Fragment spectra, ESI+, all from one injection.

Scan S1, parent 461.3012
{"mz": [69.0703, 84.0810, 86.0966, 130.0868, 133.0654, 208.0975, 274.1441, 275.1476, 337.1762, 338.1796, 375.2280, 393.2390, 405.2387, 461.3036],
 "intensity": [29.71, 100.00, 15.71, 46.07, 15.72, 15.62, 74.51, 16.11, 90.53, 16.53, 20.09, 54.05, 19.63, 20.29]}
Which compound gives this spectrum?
Ion C26H41N2O5+, likely [M+H]+ of C26H40N2O5; structure open. RT = 4.0 min.
Assigned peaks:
69.0703: C5H9+
84.0810: C5H10N+
86.0966: C5H12N+
130.0868: C6H12NO2+
133.0654: C9H9O+
208.0975: C11H14NO3+
274.1441: C16H20NO3+
337.1762: C17H25N2O5+
375.2280: C21H31N2O4+ loss of C5H10O
393.2390: C21H33N2O5+ loss of C5H8
405.2387: C22H33N2O5+ loss of C4H8
461.3036: C26H41N2O5+ (precursor)

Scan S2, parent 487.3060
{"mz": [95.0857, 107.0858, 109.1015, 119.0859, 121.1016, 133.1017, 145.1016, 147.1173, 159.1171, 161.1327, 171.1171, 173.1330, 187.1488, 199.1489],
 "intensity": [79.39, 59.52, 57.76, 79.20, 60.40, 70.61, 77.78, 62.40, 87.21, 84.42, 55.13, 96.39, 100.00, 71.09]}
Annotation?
Fragments with one fitting formula: 173.1330 C13H17+, 171.1171 C13H15+, 161.1327 C12H17+, 159.1171 C12H15+, 147.1173 C11H15+, 145.1016 C11H13+, 133.1017 C10H13+, 121.1016 C9H13+, 119.0859 C9H11+, 109.1015 C8H13+, 107.0858 C8H11+, 95.0857 C7H11+. RT = 4.1 min

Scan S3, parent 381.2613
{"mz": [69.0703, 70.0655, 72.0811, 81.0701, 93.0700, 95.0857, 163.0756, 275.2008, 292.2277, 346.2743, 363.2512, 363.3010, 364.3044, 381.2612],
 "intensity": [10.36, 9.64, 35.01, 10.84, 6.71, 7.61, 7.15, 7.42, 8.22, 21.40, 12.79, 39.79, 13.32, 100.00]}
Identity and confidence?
Precursor loses H2O to 363.2512. Fragments with one fitting formula: 95.0857 C7H11+, 93.0700 C7H9+, 81.0701 C6H9+, 72.0811 C4H10N+, 70.0655 C4H8N+, 69.0703 C5H9+. Often a marker: 70.0655 (proline immonium); isomers are possible. RT = 4.1 min

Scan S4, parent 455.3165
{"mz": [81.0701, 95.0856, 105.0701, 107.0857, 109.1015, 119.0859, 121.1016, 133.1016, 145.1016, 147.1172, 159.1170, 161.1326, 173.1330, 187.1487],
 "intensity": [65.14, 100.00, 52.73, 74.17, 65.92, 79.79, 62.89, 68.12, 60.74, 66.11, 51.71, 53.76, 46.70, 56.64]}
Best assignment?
Fragments with one fitting formula: 173.1330 C13H17+, 161.1326 C12H17+, 159.1170 C12H15+, 147.1172 C11H15+, 145.1016 C11H13+, 133.1016 C10H13+, 121.1016 C9H13+, 119.0859 C9H11+, 109.1015 C8H13+, 107.0857 C8H11+, 105.0701 C8H9+, 95.0856 C7H11+, 81.0701 C6H9+. RT = 4.1 min

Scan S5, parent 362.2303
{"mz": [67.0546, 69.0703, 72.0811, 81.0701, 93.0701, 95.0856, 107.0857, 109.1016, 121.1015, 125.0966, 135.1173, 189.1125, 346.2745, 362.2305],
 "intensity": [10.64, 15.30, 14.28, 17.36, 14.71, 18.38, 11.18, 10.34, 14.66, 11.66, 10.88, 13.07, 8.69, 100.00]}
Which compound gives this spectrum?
Ion C19H33NNaO4+, likely [M+Na]+ of C19H33NO4; structure open. This ion alone may not settle the call. RT = 4.1 min.
Assigned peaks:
67.0546: C5H7+
69.0703: C5H9+
72.0811: C4H10N+
81.0701: C6H9+
93.0701: C7H9+
95.0856: C7H11+
107.0857: C8H11+
109.1016: C8H13+
121.1015: C9H13+
125.0966: C8H13O+
135.1173: C10H15+
189.1125: C9H17O4+
362.2305: C19H33NNaO4+ (precursor)

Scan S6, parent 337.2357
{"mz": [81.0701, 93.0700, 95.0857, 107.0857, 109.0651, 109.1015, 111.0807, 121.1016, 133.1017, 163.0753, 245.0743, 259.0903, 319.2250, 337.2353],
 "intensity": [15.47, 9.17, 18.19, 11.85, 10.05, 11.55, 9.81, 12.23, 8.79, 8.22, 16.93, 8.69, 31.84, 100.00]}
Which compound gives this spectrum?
Ion formula probably C18H34NaO4+. The call may need more than this one scan. RT = 4.2 min.
Assigned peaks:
81.0701: C6H9+
93.0700: C7H9+
95.0857: C7H11+
107.0857: C8H11+
109.0651: C7H9O+
109.1015: C8H13+
111.0807: C7H11O+
121.1016: C9H13+
133.1017: C10H13+
319.2250: C18H32NaO3+ loss of H2O
337.2353: C18H34NaO4+ (precursor)

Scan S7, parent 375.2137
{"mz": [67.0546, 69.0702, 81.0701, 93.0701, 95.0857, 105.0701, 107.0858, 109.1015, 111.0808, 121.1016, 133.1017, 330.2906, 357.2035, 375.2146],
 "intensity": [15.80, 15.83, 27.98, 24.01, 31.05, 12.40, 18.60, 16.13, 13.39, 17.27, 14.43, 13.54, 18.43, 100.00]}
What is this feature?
Precursor loses H2O to 357.2035. Tentative formulas, best first: C17H31N2O7+ 0.82. Top candidate: [M+H]+ of C17H30N2O7. Assuming C17H31N2O7+: assigned ions: 357.2035 C17H29N2O6+, 133.1017 C10H13+, 121.1016 C9H13+, 111.0808 C7H11O+, 109.1015 C8H13+, 107.0858 C8H11+, 105.0701 C8H9+, 95.0857 C7H11+, 93.0701 C7H9+, 81.0701 C6H9+, 69.0702 C5H9+, 67.0546 C5H7+. RT = 4.2 min

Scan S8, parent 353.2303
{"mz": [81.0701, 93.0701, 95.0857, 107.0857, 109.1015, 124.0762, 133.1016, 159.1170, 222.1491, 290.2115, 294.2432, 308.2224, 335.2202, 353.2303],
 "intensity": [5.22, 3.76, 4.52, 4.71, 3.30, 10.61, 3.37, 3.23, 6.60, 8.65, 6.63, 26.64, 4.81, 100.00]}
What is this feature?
Ion formula probably C18H34NaO5+. A better scan would help confirm this. RT = 4.2 min

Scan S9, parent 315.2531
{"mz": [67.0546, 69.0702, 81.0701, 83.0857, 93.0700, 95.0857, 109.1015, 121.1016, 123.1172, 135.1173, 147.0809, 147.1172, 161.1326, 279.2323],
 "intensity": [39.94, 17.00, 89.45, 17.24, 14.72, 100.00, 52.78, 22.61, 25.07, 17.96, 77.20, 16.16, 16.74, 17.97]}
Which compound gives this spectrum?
Ion C18H35O4+, likely [M+H]+ of C18H34O4; structure open. A better scan would help confirm this. RT = 4.2 min.
Assigned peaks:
67.0546: C5H7+
69.0702: C5H9+
81.0701: C6H9+
83.0857: C6H11+
93.0700: C7H9+
95.0857: C7H11+
109.1015: C8H13+
121.1016: C9H13+
123.1172: C9H15+
135.1173: C10H15+
147.0809: C10H11O+
147.1172: C11H15+
161.1326: C12H17+
279.2323: C18H31O2+ loss of 2 H2O

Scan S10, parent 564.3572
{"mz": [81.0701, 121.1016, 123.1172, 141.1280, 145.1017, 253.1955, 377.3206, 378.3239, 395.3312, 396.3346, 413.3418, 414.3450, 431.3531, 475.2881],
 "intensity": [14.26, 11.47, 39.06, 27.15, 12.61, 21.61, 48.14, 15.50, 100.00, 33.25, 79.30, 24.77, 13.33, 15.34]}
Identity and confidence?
Ion C28H54NO8S+, likely [M+NH4]+ of C28H50O8S; structure open. RT = 4.3 min

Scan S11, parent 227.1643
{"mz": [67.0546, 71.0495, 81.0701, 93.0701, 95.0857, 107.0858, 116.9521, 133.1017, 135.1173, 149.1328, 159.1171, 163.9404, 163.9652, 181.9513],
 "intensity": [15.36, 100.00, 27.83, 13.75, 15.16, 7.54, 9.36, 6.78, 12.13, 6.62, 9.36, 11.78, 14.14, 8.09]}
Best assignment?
A weak lead: FA 12:2;O methyl ester, C13H22O3, [M+H]+. RT = 4.3 min.
Assigned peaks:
67.0546: C5H7+
71.0495: C4H7O+
81.0701: C6H9+
93.0701: C7H9+
95.0857: C7H11+
107.0858: C8H11+
133.1017: C10H13+ loss of C3H10O3
135.1173: C10H15+ loss of C3H8O3
149.1328: C11H17+ loss of C2H6O3
159.1171: C12H15+ loss of CH8O3

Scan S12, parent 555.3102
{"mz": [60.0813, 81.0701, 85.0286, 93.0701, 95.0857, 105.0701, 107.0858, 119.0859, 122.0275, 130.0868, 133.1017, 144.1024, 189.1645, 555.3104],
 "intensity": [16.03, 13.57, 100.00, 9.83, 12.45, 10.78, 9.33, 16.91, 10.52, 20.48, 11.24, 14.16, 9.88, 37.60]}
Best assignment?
Tentative formulas, best first: C28H47N2O7S+ 0.61. Assuming C28H47N2O7S+: peaks explained: 189.1645 C14H21+, 144.1024 C7H14NO2+, 133.1017 C10H13+, 130.0868 C6H12NO2+, 122.0275 C3H8NO2S+, 119.0859 C9H11+, 107.0858 C8H11+, 105.0701 C8H9+, 95.0857 C7H11+, 93.0701 C7H9+, 85.0286 C4H5O2+, 81.0701 C6H9+, 60.0813 C3H10N+. RT = 4.3 min

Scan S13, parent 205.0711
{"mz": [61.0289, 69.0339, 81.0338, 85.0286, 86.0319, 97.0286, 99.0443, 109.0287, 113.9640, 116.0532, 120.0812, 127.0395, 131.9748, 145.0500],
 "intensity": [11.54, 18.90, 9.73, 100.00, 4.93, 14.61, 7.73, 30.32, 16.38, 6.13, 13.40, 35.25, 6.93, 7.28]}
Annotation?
Tentative formulas, best first: C8H13O6+ 0.67. Assuming C8H13O6+: main product ions: 145.0500 C6H9O4+, 127.0395 C6H7O3+, 109.0287 C6H5O2+, 99.0443 C5H7O2+, 97.0286 C5H5O2+, 85.0286 C4H5O2+, 81.0338 C5H5O+, 69.0339 C4H5O+, 61.0289 C2H5O2+. RT = 4.3 min

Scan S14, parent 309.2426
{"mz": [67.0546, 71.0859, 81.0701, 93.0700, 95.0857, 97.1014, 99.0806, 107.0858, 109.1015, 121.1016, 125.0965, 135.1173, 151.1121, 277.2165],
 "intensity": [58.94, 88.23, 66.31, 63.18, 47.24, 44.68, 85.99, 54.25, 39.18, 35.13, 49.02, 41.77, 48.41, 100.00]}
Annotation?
A weak lead: FA 18:3;O methyl ester, C19H32O3, [M+H]+. RT = 4.4 min.
Assigned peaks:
67.0546: C5H7+
71.0859: C5H11+
81.0701: C6H9+
93.0700: C7H9+
95.0857: C7H11+
97.1014: C7H13+
99.0806: C6H11O+
107.0858: C8H11+
109.1015: C8H13+
121.1016: C9H13+
125.0965: C8H13O+
135.1173: C10H15+
151.1121: C10H15O+
277.2165: C18H29O2+ loss of CH4O

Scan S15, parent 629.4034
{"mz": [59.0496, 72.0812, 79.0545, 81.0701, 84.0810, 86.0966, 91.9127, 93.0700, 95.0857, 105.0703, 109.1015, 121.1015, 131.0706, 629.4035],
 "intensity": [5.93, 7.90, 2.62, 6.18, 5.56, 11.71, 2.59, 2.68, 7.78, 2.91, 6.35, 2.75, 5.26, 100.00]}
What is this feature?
Fragments with one fitting formula: 131.0706 C6H11O3+, 121.1015 C9H13+, 109.1015 C8H13+, 105.0703 C8H9+, 95.0857 C7H11+, 93.0700 C7H9+, 86.0966 C5H12N+, 84.0810 C5H10N+, 81.0701 C6H9+, 79.0545 C6H7+, 72.0812 C4H10N+, 59.0496 C3H7O+. Often a marker: 84.0810 (lysine or pipecolate immonium); isomers are possible. RT = 4.4 min

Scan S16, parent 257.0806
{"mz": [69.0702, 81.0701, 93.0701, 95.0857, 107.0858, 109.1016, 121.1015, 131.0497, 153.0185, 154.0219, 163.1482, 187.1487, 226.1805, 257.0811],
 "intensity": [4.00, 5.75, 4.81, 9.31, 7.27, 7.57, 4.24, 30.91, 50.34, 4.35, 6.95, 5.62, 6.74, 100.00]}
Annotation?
Tentatively Pinocembrin, O=C1CC(c2ccccc2)Oc2cc(O)cc(O)c21 (C15H12O4, [M+H]+). RT = 4.4 min.
Assigned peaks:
93.0701: C7H9+
131.0497: C9H7O+
153.0185: C7H5O4+
257.0811: C15H13O4+ (precursor)
Candidates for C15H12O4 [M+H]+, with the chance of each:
0.66 Pinocembrin, O=C1CC(c2ccccc2)Oc2cc(O)cc(O)c21
0.07 Pinocembrin chalcone, O=C(C=Cc1ccccc1)c1c(O)cc(O)cc1O
0.27 other

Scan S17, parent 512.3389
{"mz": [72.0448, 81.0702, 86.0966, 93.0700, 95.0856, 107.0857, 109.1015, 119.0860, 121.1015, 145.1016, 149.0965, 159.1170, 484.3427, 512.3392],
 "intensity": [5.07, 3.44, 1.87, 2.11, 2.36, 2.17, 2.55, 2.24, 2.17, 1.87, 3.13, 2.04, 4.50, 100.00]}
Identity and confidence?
Tentative formulas, best first: C31H46NO5+ 0.82. Assuming C31H46NO5+: main product ions: 484.3427 C30H46NO4+, 159.1170 C12H15+, 149.0965 C10H13O+, 145.1016 C11H13+, 121.1015 C9H13+, 119.0860 C9H11+, 109.1015 C8H13+, 107.0857 C8H11+, 95.0856 C7H11+, 93.0700 C7H9+, 86.0966 C5H12N+, 81.0702 C6H9+, 72.0448 C3H6NO+. RT = 4.4 min

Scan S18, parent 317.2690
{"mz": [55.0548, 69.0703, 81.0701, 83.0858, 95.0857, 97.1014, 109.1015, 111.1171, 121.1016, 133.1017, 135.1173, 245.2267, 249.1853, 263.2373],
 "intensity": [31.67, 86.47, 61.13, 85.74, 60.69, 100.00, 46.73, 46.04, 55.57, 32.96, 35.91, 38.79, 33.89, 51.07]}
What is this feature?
Likely 9,10-Dihydroxystearic acid, CCCCCCCCC(O)C(O)CCCCCCCC(=O)O or a close isomer (C18H36O4, [M+H]+). Likely class: Fatty Acyls. RT = 4.5 min.
Assigned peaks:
55.0548: C4H7+
69.0703: C5H9+
81.0701: C6H9+
83.0858: C6H11+
95.0857: C7H11+
97.1014: C7H13+
109.1015: C8H13+
111.1171: C8H15+
121.1016: C9H13+
133.1017: C10H13+
135.1173: C10H15+
245.2267: C18H29+ loss of H8O4
263.2373: C18H31O+ loss of 3 H2O

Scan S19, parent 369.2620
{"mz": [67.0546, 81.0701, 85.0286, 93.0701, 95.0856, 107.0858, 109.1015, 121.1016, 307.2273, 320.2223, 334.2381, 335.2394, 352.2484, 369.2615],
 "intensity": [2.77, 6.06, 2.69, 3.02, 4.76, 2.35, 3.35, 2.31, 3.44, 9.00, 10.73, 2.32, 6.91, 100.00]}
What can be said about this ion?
Ion formula probably C19H38NaO5+. A better scan would help confirm this. RT = 4.6 min.
Assigned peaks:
67.0546: C5H7+
81.0701: C6H9+
85.0286: C4H5O2+
93.0701: C7H9+
95.0856: C7H11+
107.0858: C8H11+
109.1015: C8H13+
121.1016: C9H13+
369.2615: C19H38NaO5+ (precursor)

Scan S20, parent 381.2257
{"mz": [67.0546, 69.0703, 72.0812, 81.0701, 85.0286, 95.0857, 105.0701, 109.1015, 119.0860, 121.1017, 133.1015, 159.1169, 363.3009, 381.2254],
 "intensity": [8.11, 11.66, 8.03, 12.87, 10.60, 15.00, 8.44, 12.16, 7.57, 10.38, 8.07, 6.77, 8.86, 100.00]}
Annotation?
Fragments with one fitting formula: 159.1169 C12H15+, 133.1015 C10H13+, 121.1017 C9H13+, 119.0860 C9H11+, 109.1015 C8H13+, 105.0701 C8H9+, 95.0857 C7H11+, 85.0286 C4H5O2+, 81.0701 C6H9+, 72.0812 C4H10N+, 69.0703 C5H9+, 67.0546 C5H7+. RT = 4.6 min

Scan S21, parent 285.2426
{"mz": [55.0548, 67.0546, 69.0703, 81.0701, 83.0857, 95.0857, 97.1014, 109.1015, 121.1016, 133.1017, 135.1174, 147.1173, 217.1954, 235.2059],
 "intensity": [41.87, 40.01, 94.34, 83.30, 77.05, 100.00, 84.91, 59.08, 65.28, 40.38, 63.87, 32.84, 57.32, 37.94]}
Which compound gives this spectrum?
The ion is C17H33O3+. Likely class: Fatty Acyls. RT = 4.6 min.
Assigned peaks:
55.0548: C4H7+
67.0546: C5H7+
69.0703: C5H9+
81.0701: C6H9+
83.0857: C6H11+
95.0857: C7H11+
97.1014: C7H13+
109.1015: C8H13+
121.1016: C9H13+
133.1017: C10H13+
135.1174: C10H15+
147.1173: C11H15+
217.1954: C16H25+ loss of CH8O3
235.2059: C16H27O+ loss of CH6O2

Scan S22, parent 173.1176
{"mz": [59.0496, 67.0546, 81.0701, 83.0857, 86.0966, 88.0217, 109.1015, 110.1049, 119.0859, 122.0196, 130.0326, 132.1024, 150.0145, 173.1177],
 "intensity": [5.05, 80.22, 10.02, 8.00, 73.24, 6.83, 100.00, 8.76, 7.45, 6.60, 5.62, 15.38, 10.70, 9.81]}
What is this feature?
Precursor loses CH2O2 + H2O to 109.1015. Fragments with one fitting formula: 132.1024 C6H14NO2+, 109.1015 C8H13+, 83.0857 C6H11+, 81.0701 C6H9+, 67.0546 C5H7+, 59.0496 C3H7O+. RT = 4.6 min

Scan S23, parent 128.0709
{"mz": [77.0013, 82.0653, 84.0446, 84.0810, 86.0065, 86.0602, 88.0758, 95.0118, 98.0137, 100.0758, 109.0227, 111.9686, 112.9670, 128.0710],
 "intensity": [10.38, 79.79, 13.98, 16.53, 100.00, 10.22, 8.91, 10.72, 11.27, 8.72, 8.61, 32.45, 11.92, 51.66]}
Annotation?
Ion formula probably C6H10NO2+. RT = 4.7 min

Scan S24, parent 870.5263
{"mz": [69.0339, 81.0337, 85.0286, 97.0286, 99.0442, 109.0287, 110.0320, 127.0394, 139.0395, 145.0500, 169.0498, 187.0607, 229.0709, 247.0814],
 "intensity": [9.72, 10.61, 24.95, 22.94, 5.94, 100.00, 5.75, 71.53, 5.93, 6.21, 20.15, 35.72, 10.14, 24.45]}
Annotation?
Ion C45H76NO15+, likely [M+NH4]+ of C45H72O15; structure open. Likely class: Prenol lipids. RT = 4.7 min.
Assigned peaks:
69.0339: C4H5O+
81.0337: C5H5O+
85.0286: C4H5O2+
97.0286: C5H5O2+
99.0442: C5H7O2+
109.0287: C6H5O2+
127.0394: C6H7O3+
139.0395: C7H7O3+
145.0500: C6H9O4+
169.0498: C8H9O4+
187.0607: C8H11O5+
229.0709: C10H13O6+
247.0814: C10H15O7+

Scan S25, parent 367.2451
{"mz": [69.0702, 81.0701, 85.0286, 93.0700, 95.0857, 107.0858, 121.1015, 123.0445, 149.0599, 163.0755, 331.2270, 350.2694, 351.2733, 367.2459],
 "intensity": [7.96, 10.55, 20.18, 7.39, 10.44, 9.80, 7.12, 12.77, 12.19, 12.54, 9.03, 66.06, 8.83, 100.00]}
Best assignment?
Ion formula probably C19H36NaO5+. This ion alone may not settle the call. RT = 4.7 min.
Assigned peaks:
69.0702: C5H9+
81.0701: C6H9+
85.0286: C4H5O2+
93.0700: C7H9+
95.0857: C7H11+
107.0858: C8H11+
121.1015: C9H13+
123.0445: C7H7O2+
149.0599: C9H9O2+
163.0755: C10H11O2+
367.2459: C19H36NaO5+ (precursor)

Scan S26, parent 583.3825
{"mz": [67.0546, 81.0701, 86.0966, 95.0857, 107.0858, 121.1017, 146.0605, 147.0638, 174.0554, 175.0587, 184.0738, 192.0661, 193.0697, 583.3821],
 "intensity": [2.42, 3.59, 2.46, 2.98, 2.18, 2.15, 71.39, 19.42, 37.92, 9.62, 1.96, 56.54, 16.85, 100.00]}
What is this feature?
The ion is C30H56NaO9+. This ion alone may not settle the call. Much of the strong signal is not assigned to this ion. RT = 4.7 min

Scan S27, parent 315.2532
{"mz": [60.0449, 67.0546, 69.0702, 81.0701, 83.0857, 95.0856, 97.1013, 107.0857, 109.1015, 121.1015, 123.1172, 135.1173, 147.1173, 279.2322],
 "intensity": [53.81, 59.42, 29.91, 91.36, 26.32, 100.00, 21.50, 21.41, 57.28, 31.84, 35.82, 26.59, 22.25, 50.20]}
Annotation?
Ion C18H35O4+, likely [M+H]+ of C18H34O4; structure open. RT = 4.7 min.
Assigned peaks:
67.0546: C5H7+
69.0702: C5H9+
81.0701: C6H9+
83.0857: C6H11+
95.0856: C7H11+
97.1013: C7H13+
107.0857: C8H11+
109.1015: C8H13+
121.1015: C9H13+
123.1172: C9H15+
135.1173: C10H15+
147.1173: C11H15+
279.2322: C18H31O2+ loss of 2 H2O
Candidates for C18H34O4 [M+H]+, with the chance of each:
0.10 18-hydroxy-(9,10)-epoxy-octadecanoate, O=C(O)CCCCCCCC1OC1CCCCCCCCO
0.90 other

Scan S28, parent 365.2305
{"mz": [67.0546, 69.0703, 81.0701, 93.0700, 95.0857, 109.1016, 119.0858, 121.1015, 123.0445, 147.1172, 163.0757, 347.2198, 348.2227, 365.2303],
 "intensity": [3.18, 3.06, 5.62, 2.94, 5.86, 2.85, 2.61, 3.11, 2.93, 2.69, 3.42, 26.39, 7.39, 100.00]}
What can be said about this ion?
Ion C19H34NaO5+, likely [M+Na]+ of C19H34O5; structure open. RT = 4.7 min.
Assigned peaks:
67.0546: C5H7+
69.0703: C5H9+
81.0701: C6H9+
93.0700: C7H9+
95.0857: C7H11+
109.1016: C8H13+
119.0858: C9H11+
121.1015: C9H13+
123.0445: C7H7O2+
147.1172: C11H15+
163.0757: C10H11O2+
347.2198: C19H32NaO4+ loss of H2O
365.2303: C19H34NaO5+ (precursor)

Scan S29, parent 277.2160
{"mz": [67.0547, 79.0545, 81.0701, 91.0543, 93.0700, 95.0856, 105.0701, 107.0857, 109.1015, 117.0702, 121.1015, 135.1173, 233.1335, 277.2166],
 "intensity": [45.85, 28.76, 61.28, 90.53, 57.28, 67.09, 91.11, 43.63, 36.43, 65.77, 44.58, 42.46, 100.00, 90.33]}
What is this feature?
Fragments with one fitting formula: 135.1173 C10H15+, 121.1015 C9H13+, 117.0702 C9H9+, 109.1015 C8H13+, 107.0857 C8H11+, 105.0701 C8H9+, 95.0856 C7H11+, 93.0700 C7H9+, 91.0543 C7H7+, 81.0701 C6H9+, 79.0545 C6H7+, 67.0547 C5H7+. Often a marker: 91.0543 (benzyl or tropylium); isomers are possible. RT = 4.8 min

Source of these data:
Organism or sample type: Mus musculus
Acquired on: Q-Exactive
Sample: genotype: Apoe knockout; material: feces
Title: ApoEKO IHC mousegut
Accession: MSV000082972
